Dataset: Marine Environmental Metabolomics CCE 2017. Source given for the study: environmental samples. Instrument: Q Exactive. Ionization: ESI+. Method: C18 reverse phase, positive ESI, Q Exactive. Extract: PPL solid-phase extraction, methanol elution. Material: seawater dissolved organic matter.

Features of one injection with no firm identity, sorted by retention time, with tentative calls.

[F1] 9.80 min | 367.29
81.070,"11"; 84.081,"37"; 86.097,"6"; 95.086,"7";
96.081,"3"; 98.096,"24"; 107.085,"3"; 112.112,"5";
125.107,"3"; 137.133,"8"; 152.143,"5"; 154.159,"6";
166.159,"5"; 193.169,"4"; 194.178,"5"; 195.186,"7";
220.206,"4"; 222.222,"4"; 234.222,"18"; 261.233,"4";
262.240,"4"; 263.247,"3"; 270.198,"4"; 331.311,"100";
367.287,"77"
Small ions: 166.159 C11H20N+, 154.159 C10H20N+, 152.143 C10H18N+, 137.133 C10H17+, 98.096 C6H12N+, 95.086 C7H11+, 86.097 C5H12N+, 84.081 C5H10N+, 81.070 C6H9+. Often a marker: 84.081 (lysine or pipecolate immonium); isomers are possible.

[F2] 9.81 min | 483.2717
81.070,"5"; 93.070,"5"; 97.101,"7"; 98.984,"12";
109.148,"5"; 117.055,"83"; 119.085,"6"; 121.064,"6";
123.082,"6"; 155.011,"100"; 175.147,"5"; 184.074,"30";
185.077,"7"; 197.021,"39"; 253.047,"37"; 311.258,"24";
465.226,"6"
Small ions: 119.085 C9H11+, 117.055 C5H9O3+, 97.101 C7H13+, 81.070 C6H9+.

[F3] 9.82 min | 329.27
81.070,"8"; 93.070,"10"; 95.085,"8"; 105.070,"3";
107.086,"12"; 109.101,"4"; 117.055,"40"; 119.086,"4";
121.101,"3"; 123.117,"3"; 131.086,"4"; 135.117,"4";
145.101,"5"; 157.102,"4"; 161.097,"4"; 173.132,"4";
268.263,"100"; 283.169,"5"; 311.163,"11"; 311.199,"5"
Small ions: 117.055 C5H9O3+, 107.086 C8H11+, 95.085 C7H11+, 93.070 C7H9+, 81.070 C6H9+.

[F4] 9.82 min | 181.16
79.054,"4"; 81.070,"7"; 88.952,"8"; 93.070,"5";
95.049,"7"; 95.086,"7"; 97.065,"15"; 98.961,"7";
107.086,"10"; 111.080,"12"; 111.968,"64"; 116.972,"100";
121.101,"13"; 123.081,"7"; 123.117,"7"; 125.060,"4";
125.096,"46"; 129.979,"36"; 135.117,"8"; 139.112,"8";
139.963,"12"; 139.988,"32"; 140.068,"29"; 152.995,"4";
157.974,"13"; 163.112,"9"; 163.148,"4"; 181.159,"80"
Small ions: 139.112 C9H15O+, 135.117 C10H15+, 125.096 C8H13O+, 123.117 C9H15+, 123.081 C8H11O+, 121.101 C9H13+, 111.080 C7H11O+, 107.086 C8H11+, 97.065 C6H9O+, 95.086 C7H11+, 95.049 C6H7O+, 93.070 C7H9+, 81.070 C6H9+.

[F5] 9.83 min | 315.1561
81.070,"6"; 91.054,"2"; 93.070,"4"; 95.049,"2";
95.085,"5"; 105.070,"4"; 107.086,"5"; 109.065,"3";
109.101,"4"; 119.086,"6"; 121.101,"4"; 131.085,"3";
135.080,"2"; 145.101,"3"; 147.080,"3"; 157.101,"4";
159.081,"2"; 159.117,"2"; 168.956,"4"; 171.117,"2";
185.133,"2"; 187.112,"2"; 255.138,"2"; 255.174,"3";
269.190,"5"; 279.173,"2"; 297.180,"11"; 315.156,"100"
Small ions: 171.117 C13H15+, 159.117 C12H15+, 147.080 C10H11O+, 135.080 C9H11O+, 131.085 C10H11+, 121.101 C9H13+, 119.086 C9H11+, 109.101 C8H13+, 109.065 C7H9O+, 107.086 C8H11+, 105.070 C8H9+, 95.085 C7H11+, 95.049 C6H7O+, 93.070 C7H9+, 91.054 C7H7+, 81.070 C6H9+. Often a marker: 91.054 (benzyl or tropylium); isomers are possible.

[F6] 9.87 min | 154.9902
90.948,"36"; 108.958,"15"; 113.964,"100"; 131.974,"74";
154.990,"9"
Likely inorganic or metal-containing ion.

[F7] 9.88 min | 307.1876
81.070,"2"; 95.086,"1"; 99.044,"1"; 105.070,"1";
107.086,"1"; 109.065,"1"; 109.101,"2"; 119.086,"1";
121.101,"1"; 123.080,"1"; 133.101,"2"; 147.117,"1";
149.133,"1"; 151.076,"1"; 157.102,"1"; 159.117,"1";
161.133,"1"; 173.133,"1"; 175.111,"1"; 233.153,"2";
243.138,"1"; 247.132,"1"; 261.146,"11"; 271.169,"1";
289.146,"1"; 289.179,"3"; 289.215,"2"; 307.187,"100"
Small ions: 149.133 C11H17+, 123.080 C8H11O+, 121.101 C9H13+, 109.101 C8H13+, 109.065 C7H9O+, 107.086 C8H11+, 105.070 C8H9+, 99.044 C5H7O2+, 95.086 C7H11+, 81.070 C6H9+.

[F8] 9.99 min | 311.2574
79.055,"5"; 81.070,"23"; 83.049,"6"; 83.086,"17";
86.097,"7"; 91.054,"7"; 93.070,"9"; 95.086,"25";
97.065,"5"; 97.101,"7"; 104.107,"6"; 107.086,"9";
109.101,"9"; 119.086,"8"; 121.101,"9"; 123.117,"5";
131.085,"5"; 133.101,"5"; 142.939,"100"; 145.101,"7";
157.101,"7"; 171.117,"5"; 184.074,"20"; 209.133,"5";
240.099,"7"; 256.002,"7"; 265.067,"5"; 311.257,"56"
Small ions: 121.101 C9H13+, 109.101 C8H13+, 107.086 C8H11+, 104.107 C5H14NO+, 97.101 C7H13+, 95.086 C7H11+, 93.070 C7H9+, 91.054 C7H7+, 86.097 C5H12N+, 83.086 C6H11+, 83.049 C5H7O+, 81.070 C6H9+.

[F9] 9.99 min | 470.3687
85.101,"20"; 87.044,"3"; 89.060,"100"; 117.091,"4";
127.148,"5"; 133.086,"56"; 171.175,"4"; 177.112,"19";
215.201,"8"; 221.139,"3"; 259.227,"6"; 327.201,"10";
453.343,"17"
Small ions: 133.086 C6H13O3+, 89.060 C4H9O2+, 85.101 C6H13+. Often a marker: 133.086 (polyethylene glycol unit), 89.060 (polyethylene glycol unit); isomers are possible.

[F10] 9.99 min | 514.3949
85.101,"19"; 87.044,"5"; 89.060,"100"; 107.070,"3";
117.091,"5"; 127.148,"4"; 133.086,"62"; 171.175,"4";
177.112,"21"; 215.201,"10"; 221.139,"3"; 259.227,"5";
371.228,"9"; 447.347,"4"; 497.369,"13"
Small ions: 133.086 C6H13O3+, 117.091 C6H13O2+, 89.060 C4H9O2+, 87.044 C4H7O2+, 85.101 C6H13+. Often a marker: 133.086 (polyethylene glycol unit), 89.060 (polyethylene glycol unit); isomers are possible.

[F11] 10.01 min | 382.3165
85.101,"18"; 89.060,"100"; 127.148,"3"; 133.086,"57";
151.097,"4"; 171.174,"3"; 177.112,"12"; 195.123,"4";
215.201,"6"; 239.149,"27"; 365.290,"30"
Small ions: 133.086 C6H13O3+, 89.060 C4H9O2+, 85.101 C6H13+. Often a marker: 133.086 (polyethylene glycol unit), 89.060 (polyethylene glycol unit); isomers are possible.

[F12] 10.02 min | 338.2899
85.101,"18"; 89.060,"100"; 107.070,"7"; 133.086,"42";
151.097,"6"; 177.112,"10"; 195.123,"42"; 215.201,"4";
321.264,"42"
Small ions: 151.097 C6H15O4+, 133.086 C6H13O3+, 107.070 C4H11O3+, 89.060 C4H9O2+, 85.101 C6H13+. Often a marker: 133.086 (polyethylene glycol unit), 89.060 (polyethylene glycol unit); isomers are possible.

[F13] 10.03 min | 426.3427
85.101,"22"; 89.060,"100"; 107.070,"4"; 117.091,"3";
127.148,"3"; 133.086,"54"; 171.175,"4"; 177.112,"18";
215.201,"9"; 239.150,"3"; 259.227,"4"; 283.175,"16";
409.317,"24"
Small ions: 133.086 C6H13O3+, 89.060 C4H9O2+, 85.101 C6H13+. Often a marker: 133.086 (polyethylene glycol unit), 89.060 (polyethylene glycol unit); isomers are possible.

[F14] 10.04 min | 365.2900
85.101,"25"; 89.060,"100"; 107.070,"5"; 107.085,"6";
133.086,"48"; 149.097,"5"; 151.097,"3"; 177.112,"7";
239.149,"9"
Small ions: 149.097 C10H13O+, 133.086 C6H13O3+, 107.085 C8H11+, 89.060 C4H9O2+, 85.101 C6H13+. Often a marker: 133.086 (polyethylene glycol unit), 89.060 (polyethylene glycol unit); isomers are possible.

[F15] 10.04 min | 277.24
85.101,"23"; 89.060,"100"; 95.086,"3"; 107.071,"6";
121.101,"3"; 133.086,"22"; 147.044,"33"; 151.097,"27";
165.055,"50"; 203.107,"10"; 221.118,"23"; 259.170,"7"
Small ions: 85.101 C6H13+.

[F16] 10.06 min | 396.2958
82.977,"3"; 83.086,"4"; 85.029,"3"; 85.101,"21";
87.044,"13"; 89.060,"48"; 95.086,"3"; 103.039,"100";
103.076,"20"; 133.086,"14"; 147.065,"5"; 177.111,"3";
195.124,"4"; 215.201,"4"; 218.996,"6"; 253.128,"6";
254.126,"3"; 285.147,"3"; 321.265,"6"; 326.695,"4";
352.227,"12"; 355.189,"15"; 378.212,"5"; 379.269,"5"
Small ions: 147.065 C6H11O4+, 133.086 C6H13O3+, 103.076 C5H11O2+, 103.039 C4H7O3+, 89.060 C4H9O2+, 87.044 C4H7O2+, 85.101 C6H13+. Often a marker: 89.060 (polyethylene glycol unit); isomers are possible.

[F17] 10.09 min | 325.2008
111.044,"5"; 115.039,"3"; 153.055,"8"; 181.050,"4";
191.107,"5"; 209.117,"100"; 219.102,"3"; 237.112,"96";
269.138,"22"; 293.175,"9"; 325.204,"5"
Small ions: 153.055 C8H9O3+, 111.044 C6H7O2+.

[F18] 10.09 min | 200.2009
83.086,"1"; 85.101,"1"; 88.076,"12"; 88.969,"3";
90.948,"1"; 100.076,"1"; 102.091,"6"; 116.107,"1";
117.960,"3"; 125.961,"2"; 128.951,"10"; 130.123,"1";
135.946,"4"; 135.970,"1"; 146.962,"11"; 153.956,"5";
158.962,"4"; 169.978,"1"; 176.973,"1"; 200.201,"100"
Small ions: 116.107 C6H14NO+, 102.091 C5H12NO+, 88.076 C4H10NO+.

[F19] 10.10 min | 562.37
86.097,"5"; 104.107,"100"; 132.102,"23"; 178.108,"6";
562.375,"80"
Small ions: 132.102 C6H14NO2+, 104.107 C5H14NO+, 86.097 C5H12N+. Often a marker: 104.107 (choline); isomers are possible.
